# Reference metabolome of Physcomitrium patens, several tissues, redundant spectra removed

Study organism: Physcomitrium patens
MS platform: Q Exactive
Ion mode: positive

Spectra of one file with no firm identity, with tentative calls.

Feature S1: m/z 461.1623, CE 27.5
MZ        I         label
60.917    17
84.045    31
105.070   18        C8H9+
108.090   22
127.037   89        C4H8NaO3+
143.019   25        C2H7O7+
203.053   26        C6H12NaO6+
213.074   40        C8H14NaO5+
289.089   308       C10H18NaO8+
302.806   21
375.125   172
461.163   1000      precursor
Annotation: Tentative composition C18H30NaO12+.
Ranked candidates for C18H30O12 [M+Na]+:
- C=C(C)C(=O)OC1C(O)C(COC)OC(OCC2OC(OC)C(O)C(O)C2O)C1O: 6%
- CC(CC(=O)O)OC(=O)CC(C)OC(=O)CC(C)OC1OC(CO)C(O)C(O)C1O (in silico): 5%
- C=C(C)C(=O)OC1C(O)C(COC2OC(COC)C(O)C(O)C2O)OC(OC)C1O: 4%
- something else: 85%

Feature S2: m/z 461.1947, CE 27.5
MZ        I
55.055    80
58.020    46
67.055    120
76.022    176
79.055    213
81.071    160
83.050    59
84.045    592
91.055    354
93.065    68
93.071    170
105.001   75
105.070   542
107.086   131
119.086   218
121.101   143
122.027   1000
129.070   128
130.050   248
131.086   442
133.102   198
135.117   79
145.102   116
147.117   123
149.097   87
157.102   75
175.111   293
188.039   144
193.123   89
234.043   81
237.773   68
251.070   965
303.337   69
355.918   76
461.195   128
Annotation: By mass alone: 149.097 C10H13O+, 147.117 C11H15+, 145.102 C11H13+, 135.117 C10H15+, 133.102 C10H13+, 131.086 C10H11+, 130.050 C5H8NO3+, 129.070 C10H9+, 121.101 C9H13+, 119.086 C9H11+, 107.086 C8H11+, 105.070 C8H9+, 91.055 C7H7+, 84.045 C4H6NO+, 83.050 C5H7O+.

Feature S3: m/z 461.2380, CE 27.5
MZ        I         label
55.019    34
55.055    89        C4H7+
67.055    40        C5H7+
69.034    92        C4H5O+
69.071    243       C5H9+
79.055    73        C6H7+
81.070    129       C6H9+
83.086    84        C6H11+
85.029    134       C4H5O2+
87.008    44        C3H3O3+
93.070    135       C7H9+
94.874    35
95.086    302       C7H11+
97.029    40        C5H5O2+
97.102    73        C7H13+
99.081    265       C6H11O+
105.019   58        C3H5O4+
105.070   79        C8H9+
107.086   396       C8H11+
109.101   109       C8H13+
111.081   102       C7H11O+
113.096   35
121.101   611       C9H13+
125.096   55        C8H13O+
135.117   62        C10H15+
137.133   64        C10H17+
177.164   1000      C13H21+
195.174   217       C13H23O+
205.010   32
213.185   451       C13H25O2+
280.757   34
Annotation: C22H37O10+; most likely C22H36O10 as [M+H]+. No structure assigned.

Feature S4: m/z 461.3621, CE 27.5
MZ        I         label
66.029    756
70.909    737
71.086    905       C5H11+
81.070    1000      C6H9+
95.087    801       C7H11+
151.076   859       C9H11O2+
Annotation: Tentative composition C29H49O4+.
Ranked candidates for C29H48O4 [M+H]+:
- Cc1c(O)cc2c(c1C)OC(C)(CCCC(C)C(CCC(C)CCCC(C)C)C(=O)O)CC2: 12%
- something else: 88%

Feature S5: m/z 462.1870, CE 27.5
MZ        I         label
55.019    87        C3H3O+
69.071    66        C5H9+
70.066    162       C4H8N+
72.081    53        C4H10N+
76.022    73
81.112    56
84.045    351       C4H6NO+
85.029    58        C4H5O2+
86.097    81        C5H12N+
102.055   94        C4H8NO2+
108.045   133       C6H6NO+
120.081   92        C8H10N+
130.050   144       C5H8NO3+
136.076   70        C8H10NO+
146.061   83        C9H8NO+
148.076   72        C9H10NO+
150.055   89        C8H8NO2+
213.101   77
227.080   70
227.118   171       C14H15N2O+
243.113   76        C14H15N2O2+
255.113   356       C15H15N2O2+
257.708   76
269.128   98        C16H17N2O2+
297.123   205
315.135   359       C17H19N2O4+
444.177   1000      C22H26N3O7+ loss of H2O
Annotation: Tentative composition C22H28N3O8+.

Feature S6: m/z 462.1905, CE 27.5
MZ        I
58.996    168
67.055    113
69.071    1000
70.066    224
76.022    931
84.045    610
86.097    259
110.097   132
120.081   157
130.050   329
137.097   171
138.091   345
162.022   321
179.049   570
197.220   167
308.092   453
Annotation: Candidate ion formulas, none certain: C19H32N3O8S+, score 0.57. The first would be C19H31N3O8S as [M+H]+. If C19H32N3O8S+: fragment formulas: 308.092 C10H18N3O6S+, 162.022 C5H8NO3S+, 138.091 C8H12NO+, 137.097 C9H13O+, 130.050 C5H8NO3+, 120.081 C8H10N+, 110.097 C7H12N+, 86.097 C5H12N+, 84.045 C4H6NO+, 76.022 C2H6NS+, 70.066 C4H8N+, 69.071 C5H9+, 67.055 C5H7+, 58.996 C2H3S+.

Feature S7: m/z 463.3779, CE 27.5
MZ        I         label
55.055    299       C4H7+
57.071    345       C4H9+
69.070    394       C5H9+
71.086    174       C5H11+
74.948    105
80.100    131
81.070    358       C6H9+
83.086    400       C6H11+
85.102    182       C6H13+
91.055    112       C7H7+
93.070    206       C7H9+
95.086    229       C7H11+
97.102    195       C7H13+
105.070   143       C8H9+
107.086   138       C8H11+
109.066   131       C7H9O+
109.102   150       C8H13+
121.102   160       C9H13+
125.117   161
137.060   265       C8H9O2+
139.075   474       C8H11O2+
151.076   155       C9H11O2+
165.055   211       C9H9O3+
167.071   211       C9H11O3+
177.091   1000      C11H13O2+
193.087   152
225.112   144       C12H17O4+
322.133   131
399.358   189
427.355   186
445.367   275
Annotation: C29H51O4+; most likely C29H50O4 as [M+H]+. No structure assigned.
Ranked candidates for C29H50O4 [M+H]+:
- CC1=C(C)C(=O)C2(CCC(C)(O)CCCC(C)CCCC(C)CCCC(C)C)OC2(C)C1=O: 12%
- Alpha-Tocospiro A, CC(=O)C1(O)C(C)=C(C)C(=O)C12CCC(C)(CCCC(C)CCCC(C)CCCC(C)C)O2: 8%
- CC1=C(CCC(C)(O)CCCC(C)CCCC(C)CCCC(C)C)C(=O)C2(C)OC2(C)C1=O: 8%
- CC(=O)C12OC(C)(CCCC(C)CCCC(C)CCCC(C)C)CCC1(O)C(=O)C(C)=C2C: 6%
- CC1=C(C)C(=O)C2(CCC(C)(CCCC(C)CCCC(C)CCCC(C)C)O2)C(C)(O)C1=O: 4%
- something else: 62%

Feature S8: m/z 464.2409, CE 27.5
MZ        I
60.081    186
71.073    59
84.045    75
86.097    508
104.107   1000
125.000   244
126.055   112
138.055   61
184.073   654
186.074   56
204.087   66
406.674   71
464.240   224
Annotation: Candidate ion formulas, none certain: C21H39NO8P+, score 0.57; C26H35NNaO5+, score 0.09. The first would be C21H38NO8P as [M+H]+. If C21H39NO8P+: main product ions: 204.087 C8H14NO5+, 184.073 C5H15NO4P+, 138.055 C7H8NO2+, 126.055 C6H8NO2+, 125.000 C2H6O4P+, 104.107 C5H14NO+, 86.097 C5H12N+, 84.045 C4H6NO+, 60.081 C3H10N+.
